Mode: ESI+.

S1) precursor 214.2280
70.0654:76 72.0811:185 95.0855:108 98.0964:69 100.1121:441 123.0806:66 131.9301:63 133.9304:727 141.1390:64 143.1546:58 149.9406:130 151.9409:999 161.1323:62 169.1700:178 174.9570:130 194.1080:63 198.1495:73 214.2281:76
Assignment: Ion formula probably C12H28N3+. Some main peaks are unassigned, so the spectrum may be mixed. Retention time: 8.3 min.

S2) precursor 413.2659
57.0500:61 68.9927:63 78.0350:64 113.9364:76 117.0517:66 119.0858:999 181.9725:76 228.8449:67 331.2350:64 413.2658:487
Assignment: C24H38NaO4+; most likely C24H38O4 as [M+Na]+. No structure assigned. Class: Benzene and substituted derivatives. A better scan would help confirm this. Retention time: 7.5 min.
Structure candidates for C24H38O4 [M+Na]+, most likely first: Bis(2-ethylhexyl) terephthalate, CCCCC(CC)COC(=O)c1ccc(C(=O)OCC(CC)CCCC)cc1 30% | dioctyl benzene-1,4-dicarboxylate, CCCCCCCCOC(=O)c1ccc(C(=O)OCCCCCCCC)cc1 13% | bis(2-ethylhexyl) benzene-1,3-dicarboxylate, CCCCC(CC)COC(=O)c1cccc(C(=O)OCC(CC)CCCC)c1 4% | not listed 53%
Peaks: 119.0858 = C9H11+ | 413.2658 = precursor

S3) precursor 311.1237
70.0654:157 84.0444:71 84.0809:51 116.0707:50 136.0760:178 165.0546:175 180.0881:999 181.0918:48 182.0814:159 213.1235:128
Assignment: Likely Glutamyltyrosine, NC(CCC(=O)NC(Cc1ccc(O)cc1)C(=O)O)C(=O)O (C14H18N2O6, [M+H]+). Retention time: 0.6 min.

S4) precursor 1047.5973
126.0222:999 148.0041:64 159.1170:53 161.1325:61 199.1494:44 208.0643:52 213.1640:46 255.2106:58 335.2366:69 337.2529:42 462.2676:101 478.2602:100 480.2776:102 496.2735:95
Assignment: Small ions: 161.1325 C12H17+, 159.1170 C12H15+. Retention time: 3.4 min.

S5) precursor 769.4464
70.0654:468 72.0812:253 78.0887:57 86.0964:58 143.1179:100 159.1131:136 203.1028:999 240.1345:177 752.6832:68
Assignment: C35H61N8O11+; most likely C35H60N8O11 as [M+H]+. No structure assigned. Class: Polypeptides. Retention time: 2.7 min.
Peaks: 70.0654 = C4H8N+ | 72.0812 = C4H10N+ | 86.0964 = C5H12N+ | 143.1179 = C7H15N2O+ | 159.1131 = C7H15N2O2+ | 203.1028 = C8H15N2O4+ | 240.1345 = C11H18N3O3+

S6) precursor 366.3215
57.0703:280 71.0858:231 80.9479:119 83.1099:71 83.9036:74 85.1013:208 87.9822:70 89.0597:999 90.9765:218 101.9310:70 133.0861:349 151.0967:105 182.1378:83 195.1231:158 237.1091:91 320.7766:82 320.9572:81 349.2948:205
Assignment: C19H44NO5+; most likely C19H40O5 as [M+NH4]+. No structure assigned. A better scan would help confirm this. Retention time: 5.7 min.
Structure candidates for C19H40O5 [M+NH4]+, most likely first: 2-[2-[2-(2-undecoxyethoxy)ethoxy]ethoxy]ethanol, CCCCCCCCCCCOCCOCCOCCOCCO 45% | 2-[2-[2-[2-(9-methyldecoxy)ethoxy]ethoxy]ethoxy]ethanol, CC(C)CCCCCCCCOCCOCCOCCOCCO 4% | not listed 51%
Peaks: 57.0703 = C4H9+ | 71.0858 = C5H11+ | 85.1013 = C6H13+ | 151.0967 = C6H15O4+ | 195.1231 = C8H19O5+ loss of C11H25N | 349.2948 = C19H41O5+ loss of NH3

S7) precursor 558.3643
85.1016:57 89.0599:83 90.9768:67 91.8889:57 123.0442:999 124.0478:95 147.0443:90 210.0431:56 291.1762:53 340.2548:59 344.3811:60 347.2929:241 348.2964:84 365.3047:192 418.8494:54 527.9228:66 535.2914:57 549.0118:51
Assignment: Ion formula probably C29H52NO9+. A better scan would help confirm this. Retention time: 5.2 min.
Peaks: 85.1016 = C6H13+ | 89.0599 = C4H9O2+ | 123.0442 = C7H7O2+ | 147.0443 = C9H7O2+ | 365.3047 = C23H41O3+ loss of C6H11NO6

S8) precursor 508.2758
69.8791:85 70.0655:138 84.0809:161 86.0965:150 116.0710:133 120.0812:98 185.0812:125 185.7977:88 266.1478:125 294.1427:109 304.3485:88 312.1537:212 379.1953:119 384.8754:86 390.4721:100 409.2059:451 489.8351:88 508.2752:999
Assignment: C22H39N5NaO7+; most likely C22H39N5O7 as [M+Na]+. No structure assigned. A better scan would help confirm this. Retention time: 2.3 min.
Peaks: 70.0655 = C4H8N+ | 84.0809 = C5H10N+ | 86.0965 = C5H12N+ | 116.0710 = C5H10NO2+ | 120.0812 = C8H10N+ | 185.0812 = C9H13O4+ | 266.1478 = C11H21N3NaO3+ | 294.1427 = C12H21N3NaO4+ | 312.1537 = C12H23N3NaO5+ loss of C10H16N2O2 | 379.1953 = C16H28N4NaO5+ loss of C6H11NO2 | 409.2059 = C17H30N4NaO6+ loss of C5H9NO | 508.2752 = precursor

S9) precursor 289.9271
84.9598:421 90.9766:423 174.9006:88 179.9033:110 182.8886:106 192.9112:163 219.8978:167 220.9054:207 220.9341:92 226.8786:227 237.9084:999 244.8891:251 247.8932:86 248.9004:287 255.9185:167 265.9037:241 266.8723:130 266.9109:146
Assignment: Reads as inorganic or metal-containing ion. Retention time: 8.5 min.

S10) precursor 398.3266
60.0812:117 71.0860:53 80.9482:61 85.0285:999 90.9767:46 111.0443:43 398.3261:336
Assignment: Probably CAR 16:1, C23H44NO4, as [M]+. Retention time: 5.1 min.
Peaks: 60.0812 = C3H10N+ | 71.0860 = C5H11+ | 85.0285 = C4H5O2+ | 111.0443 = C6H7O2+ | 398.3261 = precursor

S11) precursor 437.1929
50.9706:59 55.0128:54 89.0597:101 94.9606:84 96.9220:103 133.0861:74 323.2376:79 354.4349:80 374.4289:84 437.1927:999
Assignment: Ion formula probably C24H30NaO6+. A better scan would help confirm this. Retention time: 8.3 min.

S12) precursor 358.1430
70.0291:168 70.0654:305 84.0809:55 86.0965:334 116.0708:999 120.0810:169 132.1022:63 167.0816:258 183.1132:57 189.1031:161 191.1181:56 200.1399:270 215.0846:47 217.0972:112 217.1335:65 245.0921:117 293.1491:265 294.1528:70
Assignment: Ion formula probably C15H24N3O5S+. Retention time: 2.4 min.
Structure candidates for C15H23N3O5S [M+H]+, most likely first: CSCCC(NC(=O)C1CCC(=O)N1)C(=O)N1CCCC1C(=O)O (in silico) 12% | not listed 88%
Peaks: 70.0291 = C3H4NO+ | 70.0654 = C4H8N+ | 84.0809 = C5H10N+ | 86.0965 = C5H12N+ | 116.0708 = C5H10NO2+ | 120.0810 = C8H10N+ | 132.1022 = C6H14NO2+ | 167.0816 = C8H11N2O2+ loss of C7H13NO3S | 183.1132 = C9H15N2O2+ loss of C6H9NO3S | 189.1031 = C11H13N2O+ loss of C4H11NO4S | 191.1181 = C11H15N2O+ loss of C4H9NO4S | 200.1399 = C9H18N3O2+ loss of C6H6O3S | 215.0846 = C9H15N2O2S+ loss of C6H9NO3 | 217.0972 = C12H13N2O2+ loss of C3H11NO3S | 217.1335 = C13H17N2O+ loss of C2H7NO4S | 245.0921 = C13H13N2O3+ loss of C2H11NO2S | 293.1491 = C15H21N2O4+ loss of H3NOS

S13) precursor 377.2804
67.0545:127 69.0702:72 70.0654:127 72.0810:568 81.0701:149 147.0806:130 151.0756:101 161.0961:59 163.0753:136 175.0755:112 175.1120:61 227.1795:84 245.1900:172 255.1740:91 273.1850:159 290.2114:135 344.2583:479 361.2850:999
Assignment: Ion formula C22H37N2O3+; adduct and structure open. Retention time: 3.9 min.
Peaks: 67.0545 = C5H7+ | 69.0702 = C5H9+ | 70.0654 = C4H8N+ | 72.0810 = C4H10N+ | 81.0701 = C6H9+ | 147.0806 = C10H11O+ | 151.0756 = C9H11O2+ | 161.0961 = C11H13O+ | 163.0753 = C10H11O2+ | 175.0755 = C11H11O2+ | 175.1120 = C12H15O+ | 227.1795 = C17H23+ loss of C5H14N2O3 | 245.1900 = C17H25O+ loss of C5H12N2O2 | 273.1850 = C18H25O2+ loss of C4H12N2O | 290.2114 = C18H28NO2+ loss of C4H9NO

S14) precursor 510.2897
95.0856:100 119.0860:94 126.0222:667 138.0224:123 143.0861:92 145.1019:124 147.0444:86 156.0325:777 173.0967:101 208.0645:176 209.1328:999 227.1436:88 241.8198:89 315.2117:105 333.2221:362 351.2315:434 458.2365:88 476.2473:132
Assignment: Small ions: 145.1019 C11H13+, 143.0861 C11H11+, 119.0860 C9H11+, 95.0856 C7H11+. Ranked ion formulas (unconfirmed): C27H44NO6S+, score 0.38. Retention time: 3.3 min.

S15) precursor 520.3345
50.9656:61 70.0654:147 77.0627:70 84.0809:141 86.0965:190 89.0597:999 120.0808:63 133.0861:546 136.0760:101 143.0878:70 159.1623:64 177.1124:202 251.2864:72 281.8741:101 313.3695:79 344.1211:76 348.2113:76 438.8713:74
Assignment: Likely undecaethylene glycol, OCCOCCOCCOCCOCCOCCOCCOCCOCCOCCOCCO (C22H46O12, [M+NH4]+). Class: Organooxygen compounds. Retention time: 2.7 min.
Structure candidates for C22H46O12 [M+NH4]+, most likely first: undecaethylene glycol, OCCOCCOCCOCCOCCOCCOCCOCCOCCOCCOCCO 77% | not listed 23%
Peaks: 89.0597 = C4H9O2+ (piece *CCOCCO) | 133.0861 = C6H13O3+ (piece *CCOCCOCCO) | 177.1124 = C8H17O4+ (piece *CCOCCOCCOCCO)

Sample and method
Organism or sample type: Mus musculus
MS platform: Q Exactive
Study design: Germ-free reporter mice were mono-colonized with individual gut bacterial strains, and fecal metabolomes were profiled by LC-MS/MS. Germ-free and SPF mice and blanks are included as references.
Material: feces
Treatment: mono-colonized with Campylobacter jejuni
Project: Mono-Colonized GF Reporter Mice
